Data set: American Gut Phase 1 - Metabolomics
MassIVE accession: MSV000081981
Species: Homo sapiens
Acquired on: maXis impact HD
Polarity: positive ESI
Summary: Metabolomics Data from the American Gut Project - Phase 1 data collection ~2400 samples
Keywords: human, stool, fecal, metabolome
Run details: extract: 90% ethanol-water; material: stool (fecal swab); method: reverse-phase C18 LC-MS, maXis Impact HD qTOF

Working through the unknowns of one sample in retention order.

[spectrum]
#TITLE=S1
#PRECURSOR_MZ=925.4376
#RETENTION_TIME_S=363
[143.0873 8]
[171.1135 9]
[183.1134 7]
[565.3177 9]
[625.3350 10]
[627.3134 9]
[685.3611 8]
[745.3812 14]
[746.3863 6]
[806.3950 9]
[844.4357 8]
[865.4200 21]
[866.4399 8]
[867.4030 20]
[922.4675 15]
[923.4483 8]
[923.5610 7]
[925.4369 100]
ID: Best ion formula, uncertain: C44H70NaO19+. A better scan would help confirm this.
Fragment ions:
- 925.4369 precursor
- 806.3950 C38H62O18+•
- 627.3134 C33H48NaO10+
- 625.3350 C34H50NaO9+

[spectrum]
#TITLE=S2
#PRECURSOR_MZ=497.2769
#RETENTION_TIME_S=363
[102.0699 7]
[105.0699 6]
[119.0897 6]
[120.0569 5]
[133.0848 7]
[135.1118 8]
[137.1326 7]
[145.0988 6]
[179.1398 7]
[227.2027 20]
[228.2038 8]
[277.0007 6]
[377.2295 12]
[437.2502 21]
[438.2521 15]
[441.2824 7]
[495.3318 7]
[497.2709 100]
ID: Fragments with one fitting formula: 137.1326 C10H17+, 135.1118 C5H15N2O2+, 105.0699 C8H9+.

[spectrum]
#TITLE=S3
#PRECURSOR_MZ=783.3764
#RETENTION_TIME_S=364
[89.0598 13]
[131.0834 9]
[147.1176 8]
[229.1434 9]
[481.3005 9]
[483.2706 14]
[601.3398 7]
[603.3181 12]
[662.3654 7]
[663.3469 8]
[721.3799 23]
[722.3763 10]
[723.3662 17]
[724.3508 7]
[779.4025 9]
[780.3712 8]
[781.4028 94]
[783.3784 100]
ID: Fragments with one fitting formula: 89.0598 C4H9O2+.

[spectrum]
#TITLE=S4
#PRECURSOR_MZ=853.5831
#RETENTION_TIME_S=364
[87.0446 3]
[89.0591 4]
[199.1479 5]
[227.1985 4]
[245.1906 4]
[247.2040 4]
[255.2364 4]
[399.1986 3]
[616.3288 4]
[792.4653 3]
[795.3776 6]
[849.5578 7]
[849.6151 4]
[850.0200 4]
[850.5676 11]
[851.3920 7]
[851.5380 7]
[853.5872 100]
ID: Best ion formula, uncertain: C42H86NaO15+. Another ion of the same compound would help confirm this.

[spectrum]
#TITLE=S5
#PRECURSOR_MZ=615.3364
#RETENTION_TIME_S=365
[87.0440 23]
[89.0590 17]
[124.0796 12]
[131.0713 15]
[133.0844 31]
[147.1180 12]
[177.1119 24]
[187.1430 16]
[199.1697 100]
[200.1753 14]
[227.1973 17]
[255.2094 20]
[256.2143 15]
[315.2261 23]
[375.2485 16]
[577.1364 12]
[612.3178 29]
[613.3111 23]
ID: Fragments with one fitting formula: 89.0590 C4H9O2+, 87.0440 C4H7O2+. Commonly read as 89.0590 (polyethylene glycol unit), though other structures fit.

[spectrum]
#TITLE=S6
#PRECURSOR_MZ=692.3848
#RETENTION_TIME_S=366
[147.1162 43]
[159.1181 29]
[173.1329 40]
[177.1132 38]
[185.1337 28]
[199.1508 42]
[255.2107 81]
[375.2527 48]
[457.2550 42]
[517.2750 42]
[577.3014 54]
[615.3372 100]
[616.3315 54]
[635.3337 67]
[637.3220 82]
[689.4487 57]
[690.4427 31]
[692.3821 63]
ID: Best ion formula, uncertain: C33H58NO14+. A better scan would help confirm this.
Fragment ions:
- 692.3821 precursor
- 616.3315 C30H50NO12+ (loss of C3H8O2)
- 615.3372 C31H51O12+ (loss of C2H7NO2)
- 577.3014 C31H45O10+
- 375.2527 C23H35O4+
- 255.2107 C19H27+
- 173.1329 C13H17+
- 147.1162 C11H15+

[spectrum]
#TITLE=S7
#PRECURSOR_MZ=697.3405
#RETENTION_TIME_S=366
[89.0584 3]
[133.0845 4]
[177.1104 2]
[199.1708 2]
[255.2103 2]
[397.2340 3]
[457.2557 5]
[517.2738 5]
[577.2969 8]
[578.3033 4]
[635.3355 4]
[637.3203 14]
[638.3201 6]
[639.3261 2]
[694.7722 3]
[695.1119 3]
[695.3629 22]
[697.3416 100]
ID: Best ion formula, uncertain: C33H54NaO14+. A better scan would help confirm this.
Fragment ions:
- 697.3416 precursor
- 635.3355 C32H52NaO11+ (loss of CH2O3)
- 578.3033 C29H47NaO10+•
- 517.2738 C27H42NaO8+
- 457.2557 C25H38NaO6+
- 397.2340 C23H34NaO4+
- 255.2103 C19H27+

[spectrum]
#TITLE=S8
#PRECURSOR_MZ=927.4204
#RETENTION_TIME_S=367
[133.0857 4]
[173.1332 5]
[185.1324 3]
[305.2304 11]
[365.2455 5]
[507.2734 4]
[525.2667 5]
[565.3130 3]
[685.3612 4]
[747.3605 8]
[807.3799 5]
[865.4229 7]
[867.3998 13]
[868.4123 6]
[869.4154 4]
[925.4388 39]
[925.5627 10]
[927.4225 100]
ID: Best ion formula, uncertain: C43H68NaO20+. A better scan would help confirm this.
Fragment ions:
- 927.4225 precursor
- 868.4123 C43H64O18+•
- 865.4229 C42H66NaO17+ (loss of CH2O3)
- 565.3130 C32H46NaO7+
- 305.2304 C16H33O5+
- 185.1324 C14H17+
- 173.1332 C13H17+

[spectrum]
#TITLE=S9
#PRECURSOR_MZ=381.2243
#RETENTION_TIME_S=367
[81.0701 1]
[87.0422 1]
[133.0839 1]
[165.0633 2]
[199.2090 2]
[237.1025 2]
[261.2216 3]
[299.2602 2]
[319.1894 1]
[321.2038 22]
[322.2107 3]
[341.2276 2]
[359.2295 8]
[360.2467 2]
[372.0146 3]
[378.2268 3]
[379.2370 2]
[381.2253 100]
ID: Best ion formula, uncertain: C19H34NaO6+.
Fragment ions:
- 381.2253 precursor
- 321.2038 C17H30NaO4+ (loss of C2H4O2)
- 261.2216 C18H29O+
- 81.0701 C6H9+

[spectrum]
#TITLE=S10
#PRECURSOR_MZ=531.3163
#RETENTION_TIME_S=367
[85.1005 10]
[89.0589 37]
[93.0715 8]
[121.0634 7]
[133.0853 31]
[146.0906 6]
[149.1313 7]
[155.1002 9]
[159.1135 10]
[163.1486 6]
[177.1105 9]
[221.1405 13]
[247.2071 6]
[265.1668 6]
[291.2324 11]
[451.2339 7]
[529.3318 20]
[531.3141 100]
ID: Best ion formula, uncertain: C27H47O10+.

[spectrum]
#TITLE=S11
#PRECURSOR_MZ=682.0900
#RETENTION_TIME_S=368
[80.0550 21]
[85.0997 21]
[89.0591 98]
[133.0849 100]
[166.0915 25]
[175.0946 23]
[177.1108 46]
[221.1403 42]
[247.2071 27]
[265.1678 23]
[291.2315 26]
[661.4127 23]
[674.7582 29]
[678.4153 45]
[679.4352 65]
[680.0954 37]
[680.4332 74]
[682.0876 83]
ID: Fragments with one fitting formula: 89.0591 C4H9O2+. Commonly read as 89.0591 (polyethylene glycol unit), though other structures fit.

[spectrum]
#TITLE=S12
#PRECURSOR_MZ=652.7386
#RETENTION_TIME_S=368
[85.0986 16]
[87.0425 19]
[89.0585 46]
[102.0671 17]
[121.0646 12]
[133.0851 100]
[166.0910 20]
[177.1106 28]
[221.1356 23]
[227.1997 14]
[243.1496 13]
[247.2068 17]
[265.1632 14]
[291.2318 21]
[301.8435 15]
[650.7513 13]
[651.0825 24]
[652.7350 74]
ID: Fragments with one fitting formula: 89.0585 C4H9O2+. Commonly read as 89.0585 (polyethylene glycol unit), though other structures fit.

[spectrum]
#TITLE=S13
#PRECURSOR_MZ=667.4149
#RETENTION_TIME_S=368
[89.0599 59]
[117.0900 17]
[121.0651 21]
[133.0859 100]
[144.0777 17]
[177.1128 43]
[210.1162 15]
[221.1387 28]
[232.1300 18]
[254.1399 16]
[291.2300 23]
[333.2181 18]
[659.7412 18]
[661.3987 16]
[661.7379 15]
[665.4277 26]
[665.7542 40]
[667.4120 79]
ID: Fragments with one fitting formula: 121.0651 C8H9O+, 89.0599 C4H9O2+. Commonly read as 89.0599 (polyethylene glycol unit), though other structures fit.

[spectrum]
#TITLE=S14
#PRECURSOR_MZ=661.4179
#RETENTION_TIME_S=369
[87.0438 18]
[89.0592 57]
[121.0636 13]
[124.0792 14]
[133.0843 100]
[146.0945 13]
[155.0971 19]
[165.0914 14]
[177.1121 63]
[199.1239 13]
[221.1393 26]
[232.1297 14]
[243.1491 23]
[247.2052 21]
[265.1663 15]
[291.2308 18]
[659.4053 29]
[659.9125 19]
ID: Fragments with one fitting formula: 165.0914 C10H13O2+, 89.0592 C4H9O2+, 87.0438 C4H7O2+. Commonly read as 89.0592 (polyethylene glycol unit), though other structures fit.

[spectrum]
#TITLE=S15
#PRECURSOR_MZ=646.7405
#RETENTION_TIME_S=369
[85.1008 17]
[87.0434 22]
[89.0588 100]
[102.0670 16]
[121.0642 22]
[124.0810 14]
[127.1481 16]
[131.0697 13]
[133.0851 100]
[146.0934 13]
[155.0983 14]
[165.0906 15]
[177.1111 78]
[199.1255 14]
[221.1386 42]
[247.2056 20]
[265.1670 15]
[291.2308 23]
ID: Fragments with one fitting formula: 127.1481 C9H19+, 89.0588 C4H9O2+, 87.0434 C4H7O2+, 85.1008 C6H13+. Commonly read as 89.0588 (polyethylene glycol unit), though other structures fit.

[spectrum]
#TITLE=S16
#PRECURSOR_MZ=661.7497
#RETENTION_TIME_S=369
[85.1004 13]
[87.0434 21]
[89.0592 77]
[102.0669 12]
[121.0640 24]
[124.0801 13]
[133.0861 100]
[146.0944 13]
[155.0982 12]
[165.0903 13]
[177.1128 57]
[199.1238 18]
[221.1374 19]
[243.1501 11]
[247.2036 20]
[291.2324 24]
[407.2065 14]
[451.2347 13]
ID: Fragments with one fitting formula: 89.0592 C4H9O2+, 87.0434 C4H7O2+, 85.1004 C6H13+. Commonly read as 89.0592 (polyethylene glycol unit), though other structures fit.

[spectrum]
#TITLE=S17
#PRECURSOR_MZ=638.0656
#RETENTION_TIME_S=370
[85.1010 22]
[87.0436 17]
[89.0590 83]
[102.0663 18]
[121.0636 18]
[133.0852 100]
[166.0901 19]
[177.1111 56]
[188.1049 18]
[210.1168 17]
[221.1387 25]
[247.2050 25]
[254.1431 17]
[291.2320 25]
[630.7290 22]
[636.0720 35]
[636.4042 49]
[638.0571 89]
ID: Fragments with one fitting formula: 89.0590 C4H9O2+, 87.0436 C4H7O2+, 85.1010 C6H13+. Commonly read as 89.0590 (polyethylene glycol unit), though other structures fit.

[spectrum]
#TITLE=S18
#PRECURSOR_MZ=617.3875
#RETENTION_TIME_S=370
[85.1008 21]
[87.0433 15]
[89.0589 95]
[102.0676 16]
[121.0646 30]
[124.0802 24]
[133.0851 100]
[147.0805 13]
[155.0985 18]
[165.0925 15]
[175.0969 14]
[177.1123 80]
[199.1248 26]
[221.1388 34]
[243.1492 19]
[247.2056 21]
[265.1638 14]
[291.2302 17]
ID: Fragments with one fitting formula: 89.0589 C4H9O2+, 87.0433 C4H7O2+, 85.1008 C6H13+. Commonly read as 89.0589 (polyethylene glycol unit), though other structures fit.

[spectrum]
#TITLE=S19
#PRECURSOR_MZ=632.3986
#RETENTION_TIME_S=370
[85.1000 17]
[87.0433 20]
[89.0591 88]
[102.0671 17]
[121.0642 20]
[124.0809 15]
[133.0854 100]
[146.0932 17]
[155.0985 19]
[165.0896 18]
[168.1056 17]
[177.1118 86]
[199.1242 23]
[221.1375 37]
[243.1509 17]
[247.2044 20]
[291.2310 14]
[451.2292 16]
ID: Best ion formula, uncertain: C32H58NO11+. A better scan would help confirm this.
Fragment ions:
- 291.2310 C19H31O2+
- 247.2044 C17H27O+
- 221.1375 C10H21O5+
- 121.0642 C8H9O+
- 89.0591 C4H9O2+
- 87.0433 C4H7O2+
- 85.1000 C6H13+

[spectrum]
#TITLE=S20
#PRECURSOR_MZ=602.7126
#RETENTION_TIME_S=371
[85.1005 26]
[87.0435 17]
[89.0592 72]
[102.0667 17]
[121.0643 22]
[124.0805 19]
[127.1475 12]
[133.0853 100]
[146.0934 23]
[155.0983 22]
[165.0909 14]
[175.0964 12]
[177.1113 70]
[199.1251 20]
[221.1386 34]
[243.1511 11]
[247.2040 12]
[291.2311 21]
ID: Fragments with one fitting formula: 127.1475 C9H19+, 89.0592 C4H9O2+, 87.0435 C4H7O2+, 85.1005 C6H13+. Commonly read as 89.0592 (polyethylene glycol unit), though other structures fit.

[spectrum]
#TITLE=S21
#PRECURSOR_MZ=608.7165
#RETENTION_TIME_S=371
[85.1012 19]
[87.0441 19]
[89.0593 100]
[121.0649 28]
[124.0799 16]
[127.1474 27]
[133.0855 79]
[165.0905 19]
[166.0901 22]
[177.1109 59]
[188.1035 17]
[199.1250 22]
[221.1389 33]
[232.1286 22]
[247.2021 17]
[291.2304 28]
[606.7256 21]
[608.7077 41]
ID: Fragments with one fitting formula: 127.1474 C9H19+, 121.0649 C8H9O+, 89.0593 C4H9O2+, 87.0441 C4H7O2+, 85.1012 C6H13+. Commonly read as 89.0593 (polyethylene glycol unit), though other structures fit.

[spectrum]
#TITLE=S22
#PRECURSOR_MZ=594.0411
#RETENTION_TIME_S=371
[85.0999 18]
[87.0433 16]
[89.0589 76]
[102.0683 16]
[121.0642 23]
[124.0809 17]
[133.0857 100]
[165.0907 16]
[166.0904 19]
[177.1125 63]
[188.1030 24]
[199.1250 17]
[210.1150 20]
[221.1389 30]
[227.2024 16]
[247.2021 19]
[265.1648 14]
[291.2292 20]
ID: Fragments with one fitting formula: 89.0589 C4H9O2+, 87.0433 C4H7O2+. Commonly read as 89.0589 (polyethylene glycol unit), though other structures fit.

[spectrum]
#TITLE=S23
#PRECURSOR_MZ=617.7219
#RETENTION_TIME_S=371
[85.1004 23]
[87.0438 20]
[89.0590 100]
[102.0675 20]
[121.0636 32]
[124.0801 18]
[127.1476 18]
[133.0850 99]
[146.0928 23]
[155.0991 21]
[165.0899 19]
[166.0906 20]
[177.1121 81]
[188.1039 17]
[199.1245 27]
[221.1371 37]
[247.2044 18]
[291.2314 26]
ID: Fragments with one fitting formula: 127.1476 C9H19+, 89.0590 C4H9O2+, 87.0438 C4H7O2+, 85.1004 C6H13+. Commonly read as 89.0590 (polyethylene glycol unit), though other structures fit.

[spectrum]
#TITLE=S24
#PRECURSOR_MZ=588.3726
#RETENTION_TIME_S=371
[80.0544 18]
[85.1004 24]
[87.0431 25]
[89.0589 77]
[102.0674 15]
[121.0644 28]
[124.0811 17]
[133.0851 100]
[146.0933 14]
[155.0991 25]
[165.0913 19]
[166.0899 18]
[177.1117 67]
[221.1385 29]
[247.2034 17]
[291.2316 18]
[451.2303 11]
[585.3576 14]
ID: Fragments with one fitting formula: 89.0589 C4H9O2+, 87.0431 C4H7O2+, 85.1004 C6H13+. Commonly read as 89.0589 (polyethylene glycol unit), though other structures fit.

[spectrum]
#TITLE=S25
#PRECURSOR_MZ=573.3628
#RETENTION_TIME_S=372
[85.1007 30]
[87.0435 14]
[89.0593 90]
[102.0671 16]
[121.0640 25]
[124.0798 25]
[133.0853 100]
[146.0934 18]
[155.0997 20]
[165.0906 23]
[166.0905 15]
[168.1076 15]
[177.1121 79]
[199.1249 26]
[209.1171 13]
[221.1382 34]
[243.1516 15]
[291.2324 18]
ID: Ion C30H53O10+, likely [M+H]+ of C30H52O10; structure open.
Fragment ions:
- 291.2324 C19H31O2+
- 221.1382 C10H21O5+
- 209.1171 C12H17O3+
- 165.0906 C10H13O2+
- 121.0640 C8H9O+
- 89.0593 C4H9O2+
- 87.0435 C4H7O2+
- 85.1007 C6H13+
